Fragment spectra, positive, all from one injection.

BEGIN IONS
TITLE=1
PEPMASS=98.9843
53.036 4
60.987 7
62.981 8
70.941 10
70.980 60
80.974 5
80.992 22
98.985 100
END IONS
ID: Reads as inorganic or metal-containing ion. (p = 0.80). Eluted at 23.5 min.

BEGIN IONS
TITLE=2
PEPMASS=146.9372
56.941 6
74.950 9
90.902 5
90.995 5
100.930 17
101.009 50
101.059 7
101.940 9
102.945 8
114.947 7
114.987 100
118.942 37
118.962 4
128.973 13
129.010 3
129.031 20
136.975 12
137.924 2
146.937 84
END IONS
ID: Reads as inorganic or metal-containing ion. (p = 0.80). Eluted at 23.6 min.

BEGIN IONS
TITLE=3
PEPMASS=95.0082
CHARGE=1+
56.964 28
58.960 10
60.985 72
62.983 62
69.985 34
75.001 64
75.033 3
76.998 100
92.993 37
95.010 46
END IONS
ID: Neutral losses: H2O to 76.998, HF to 75.001. Eluted at 23.7 min.

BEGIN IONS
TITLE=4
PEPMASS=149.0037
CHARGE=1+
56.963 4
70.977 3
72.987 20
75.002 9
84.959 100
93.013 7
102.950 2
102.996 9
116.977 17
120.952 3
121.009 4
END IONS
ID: Reads as inorganic or metal-containing ion. (p = 0.80). Eluted at 23.7 min.

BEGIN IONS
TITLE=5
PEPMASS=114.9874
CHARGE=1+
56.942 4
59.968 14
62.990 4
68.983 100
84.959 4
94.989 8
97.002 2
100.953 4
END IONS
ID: Reads as inorganic or metal-containing ion. (p = 0.80). Eluted at 23.7 min.

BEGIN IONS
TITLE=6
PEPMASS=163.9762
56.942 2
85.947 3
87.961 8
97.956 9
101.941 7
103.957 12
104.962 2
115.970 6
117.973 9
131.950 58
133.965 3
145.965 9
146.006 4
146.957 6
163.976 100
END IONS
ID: Reads as inorganic or metal-containing ion. (p = 0.80). Eluted at 23.7 min.

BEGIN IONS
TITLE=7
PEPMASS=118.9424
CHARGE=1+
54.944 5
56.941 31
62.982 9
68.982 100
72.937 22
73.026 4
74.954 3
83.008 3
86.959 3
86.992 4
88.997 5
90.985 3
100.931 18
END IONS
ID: Reads as inorganic or metal-containing ion. (p = 0.80). Eluted at 23.7 min.

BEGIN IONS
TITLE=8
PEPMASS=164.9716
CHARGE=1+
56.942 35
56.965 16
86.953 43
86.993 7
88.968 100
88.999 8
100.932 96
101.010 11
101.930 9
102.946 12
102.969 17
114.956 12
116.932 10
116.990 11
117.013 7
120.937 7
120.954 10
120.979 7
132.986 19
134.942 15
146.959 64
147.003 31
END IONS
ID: Reads as inorganic or metal-containing ion. (p = 0.80). Eluted at 23.8 min.

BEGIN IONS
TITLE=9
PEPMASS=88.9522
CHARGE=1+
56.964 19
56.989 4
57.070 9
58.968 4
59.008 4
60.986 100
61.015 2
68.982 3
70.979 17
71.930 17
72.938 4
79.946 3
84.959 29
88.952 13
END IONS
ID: Reads as inorganic or metal-containing ion. (p = 0.80). Eluted at 23.8 min.

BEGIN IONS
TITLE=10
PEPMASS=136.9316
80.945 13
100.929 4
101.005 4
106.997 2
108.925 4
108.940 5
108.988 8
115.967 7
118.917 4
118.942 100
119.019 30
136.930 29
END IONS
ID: Reads as inorganic or metal-containing ion. (p = 0.80). Eluted at 23.8 min.

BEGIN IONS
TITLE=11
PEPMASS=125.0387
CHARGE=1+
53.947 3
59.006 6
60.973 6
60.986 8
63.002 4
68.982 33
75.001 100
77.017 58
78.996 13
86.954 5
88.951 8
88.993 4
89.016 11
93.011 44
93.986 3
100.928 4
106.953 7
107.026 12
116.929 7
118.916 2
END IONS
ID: Probably not a sample metabolite as such: aluminium adduct ion, AlC2H10O4+. (p = 0.68). Eluted at 23.8 min.

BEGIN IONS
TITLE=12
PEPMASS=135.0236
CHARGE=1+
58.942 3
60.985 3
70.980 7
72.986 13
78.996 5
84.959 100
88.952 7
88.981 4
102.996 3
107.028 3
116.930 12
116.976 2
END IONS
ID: Reads as inorganic or metal-containing ion. (p = 0.80). Eluted at 23.8 min.

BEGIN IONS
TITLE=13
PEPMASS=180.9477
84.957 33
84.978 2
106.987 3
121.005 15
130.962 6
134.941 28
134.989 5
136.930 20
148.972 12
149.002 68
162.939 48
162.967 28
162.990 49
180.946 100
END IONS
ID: Reads as inorganic or metal-containing ion. (p = 0.80). Eluted at 23.8 min.

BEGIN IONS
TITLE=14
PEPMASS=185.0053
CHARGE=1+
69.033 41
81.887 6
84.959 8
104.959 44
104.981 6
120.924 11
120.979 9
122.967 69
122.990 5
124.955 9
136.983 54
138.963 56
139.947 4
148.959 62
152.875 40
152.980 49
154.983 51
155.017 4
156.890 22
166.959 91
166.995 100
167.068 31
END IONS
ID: Reads as inorganic or metal-containing ion. A better scan would help confirm this. (p = 0.70). Eluted at 23.9 min.

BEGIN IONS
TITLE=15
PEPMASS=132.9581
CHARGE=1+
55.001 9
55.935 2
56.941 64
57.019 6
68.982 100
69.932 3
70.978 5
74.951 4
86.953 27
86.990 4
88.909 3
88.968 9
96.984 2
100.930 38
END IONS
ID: Reads as inorganic or metal-containing ion. (p = 0.80). Eluted at 23.9 min.

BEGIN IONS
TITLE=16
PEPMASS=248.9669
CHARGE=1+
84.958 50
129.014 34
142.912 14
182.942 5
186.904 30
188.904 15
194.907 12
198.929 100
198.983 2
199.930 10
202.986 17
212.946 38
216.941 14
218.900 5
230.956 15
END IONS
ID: Reads as inorganic or metal-containing ion. (p = 0.80). Eluted at 23.9 min.

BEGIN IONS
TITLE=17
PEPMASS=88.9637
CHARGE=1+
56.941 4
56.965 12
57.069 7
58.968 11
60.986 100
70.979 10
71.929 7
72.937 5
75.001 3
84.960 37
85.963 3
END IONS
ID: Reads as inorganic or metal-containing ion. (p = 0.80). Eluted at 23.9 min.

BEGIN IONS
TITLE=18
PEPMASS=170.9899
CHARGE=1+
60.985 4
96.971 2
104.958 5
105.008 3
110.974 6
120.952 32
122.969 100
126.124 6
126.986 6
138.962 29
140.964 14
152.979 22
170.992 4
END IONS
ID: Reads as inorganic or metal-containing ion. (p = 0.80). Eluted at 24.0 min.

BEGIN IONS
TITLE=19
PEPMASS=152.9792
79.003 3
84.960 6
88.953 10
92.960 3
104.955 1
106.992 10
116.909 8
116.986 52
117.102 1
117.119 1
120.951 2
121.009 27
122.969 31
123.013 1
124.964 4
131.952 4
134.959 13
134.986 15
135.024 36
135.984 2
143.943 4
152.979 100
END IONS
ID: Reads as inorganic or metal-containing ion. A better scan would help confirm this. (p = 0.67). Eluted at 24.0 min.

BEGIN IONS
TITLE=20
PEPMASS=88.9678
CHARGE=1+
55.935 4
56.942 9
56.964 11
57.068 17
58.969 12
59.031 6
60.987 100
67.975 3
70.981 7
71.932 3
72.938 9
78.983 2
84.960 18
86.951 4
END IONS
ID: Reads as inorganic or metal-containing ion. (p = 0.80). Eluted at 24.0 min.

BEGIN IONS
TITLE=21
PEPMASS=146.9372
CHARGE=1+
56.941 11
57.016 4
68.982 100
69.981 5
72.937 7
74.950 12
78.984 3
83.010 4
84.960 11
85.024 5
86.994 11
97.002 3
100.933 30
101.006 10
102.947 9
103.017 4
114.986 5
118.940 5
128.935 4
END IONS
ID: Reads as inorganic or metal-containing ion. (p = 0.80). Eluted at 24.1 min.

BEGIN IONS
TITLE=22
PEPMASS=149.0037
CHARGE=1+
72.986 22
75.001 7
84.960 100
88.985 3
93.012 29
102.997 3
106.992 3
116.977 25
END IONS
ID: Reads as inorganic or metal-containing ion. (p = 0.80). Eluted at 24.2 min.

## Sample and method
MS platform: 6545 Q-TOF LC/MS
Run details: run type: blank
Dataset: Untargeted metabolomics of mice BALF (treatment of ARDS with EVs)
